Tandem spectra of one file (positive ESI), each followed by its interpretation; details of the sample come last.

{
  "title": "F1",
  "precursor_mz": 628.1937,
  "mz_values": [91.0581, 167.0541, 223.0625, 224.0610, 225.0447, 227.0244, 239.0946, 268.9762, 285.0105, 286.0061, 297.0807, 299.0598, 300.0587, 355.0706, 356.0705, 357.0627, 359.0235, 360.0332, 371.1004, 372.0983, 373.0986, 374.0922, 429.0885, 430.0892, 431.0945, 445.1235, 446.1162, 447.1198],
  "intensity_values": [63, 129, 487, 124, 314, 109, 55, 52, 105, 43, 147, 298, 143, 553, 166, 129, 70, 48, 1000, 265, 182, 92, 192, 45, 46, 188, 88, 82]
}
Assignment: Likely siloxane background ion. Retention time: 7.6 min.

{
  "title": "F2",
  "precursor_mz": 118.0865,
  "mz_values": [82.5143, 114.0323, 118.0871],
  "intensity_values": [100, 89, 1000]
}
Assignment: Tentative composition C5H12NO2+. A better scan would help confirm this. Retention time: 3.3 min.

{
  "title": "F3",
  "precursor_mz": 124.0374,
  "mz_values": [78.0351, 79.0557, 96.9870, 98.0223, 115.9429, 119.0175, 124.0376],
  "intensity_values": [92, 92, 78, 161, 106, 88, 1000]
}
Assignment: Likely inorganic or metal-containing ion. A better scan would help confirm this. Retention time: 5.3 min.

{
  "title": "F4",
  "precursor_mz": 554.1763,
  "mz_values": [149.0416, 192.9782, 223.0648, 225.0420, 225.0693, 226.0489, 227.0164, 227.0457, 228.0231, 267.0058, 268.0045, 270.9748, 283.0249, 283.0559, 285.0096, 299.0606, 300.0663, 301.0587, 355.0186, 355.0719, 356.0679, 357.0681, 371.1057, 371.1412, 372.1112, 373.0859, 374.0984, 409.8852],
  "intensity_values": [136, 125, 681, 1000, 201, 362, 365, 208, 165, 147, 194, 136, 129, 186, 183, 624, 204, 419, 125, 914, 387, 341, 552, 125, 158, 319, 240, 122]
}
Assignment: Likely siloxane background ion. A better scan would help confirm this. Retention time: 6.9 min.

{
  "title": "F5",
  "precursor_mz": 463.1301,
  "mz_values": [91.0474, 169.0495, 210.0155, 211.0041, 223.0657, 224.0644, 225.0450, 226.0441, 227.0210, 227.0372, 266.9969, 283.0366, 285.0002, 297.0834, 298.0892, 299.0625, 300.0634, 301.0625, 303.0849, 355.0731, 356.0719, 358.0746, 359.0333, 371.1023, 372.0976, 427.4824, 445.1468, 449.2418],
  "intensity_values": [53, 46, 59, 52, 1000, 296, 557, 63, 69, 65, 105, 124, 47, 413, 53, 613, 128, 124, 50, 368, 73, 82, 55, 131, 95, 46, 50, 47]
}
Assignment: Tentative composition C23H22F3N2O3S+. Retention time: 6.1 min.
Assigned peaks: 169.0495: C6H11F2OS+ | 211.0041: C7H6F3O2S+ | 359.0333: C19H10F3O2S+

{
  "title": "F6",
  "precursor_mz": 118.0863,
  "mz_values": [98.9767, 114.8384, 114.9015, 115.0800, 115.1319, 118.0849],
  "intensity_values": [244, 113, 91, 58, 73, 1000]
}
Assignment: Composition C5H12NO2+; not identified further. Retention time: 1.9 min.

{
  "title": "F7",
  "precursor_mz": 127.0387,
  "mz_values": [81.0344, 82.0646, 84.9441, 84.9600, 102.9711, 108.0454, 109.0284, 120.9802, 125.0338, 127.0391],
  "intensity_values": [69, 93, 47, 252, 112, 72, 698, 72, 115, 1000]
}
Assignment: Composition C6H7O3+; not identified further. A better scan would help confirm this. Retention time: 0.7 min.

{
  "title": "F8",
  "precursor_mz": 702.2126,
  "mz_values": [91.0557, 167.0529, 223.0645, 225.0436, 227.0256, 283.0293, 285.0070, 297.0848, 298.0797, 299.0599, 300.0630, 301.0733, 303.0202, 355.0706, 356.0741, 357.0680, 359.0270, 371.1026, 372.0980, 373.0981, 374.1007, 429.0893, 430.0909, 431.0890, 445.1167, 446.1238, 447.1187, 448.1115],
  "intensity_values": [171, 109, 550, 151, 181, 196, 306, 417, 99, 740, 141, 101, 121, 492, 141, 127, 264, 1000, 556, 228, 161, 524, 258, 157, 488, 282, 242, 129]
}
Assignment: Likely siloxane background ion. Retention time: 8.1 min.

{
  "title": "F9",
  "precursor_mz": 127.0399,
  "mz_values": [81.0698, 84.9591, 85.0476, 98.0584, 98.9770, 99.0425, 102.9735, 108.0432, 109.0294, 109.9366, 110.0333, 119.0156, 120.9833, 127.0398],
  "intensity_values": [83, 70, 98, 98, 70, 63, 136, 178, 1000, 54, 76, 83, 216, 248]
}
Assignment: Mass differences fit H2O to 109.0294. Retention time: 1.8 min.

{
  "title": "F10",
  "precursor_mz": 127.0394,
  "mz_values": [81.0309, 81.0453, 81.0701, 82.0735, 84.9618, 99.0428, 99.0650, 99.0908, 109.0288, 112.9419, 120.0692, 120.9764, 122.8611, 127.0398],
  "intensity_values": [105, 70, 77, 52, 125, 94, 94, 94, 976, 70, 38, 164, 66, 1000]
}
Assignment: Composition C6H7O3+; not identified further. A better scan would help confirm this. Retention time: 1.1 min.
Assigned peaks: 99.0428: C5H7O2+ (CO lost) | 109.0288: C6H5O2+ (H2O lost) | 127.0398: C6H7O3+ precursor

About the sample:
Mass spectrometer: maXis
Run type: blank
Method: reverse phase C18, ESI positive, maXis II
Title: twin study
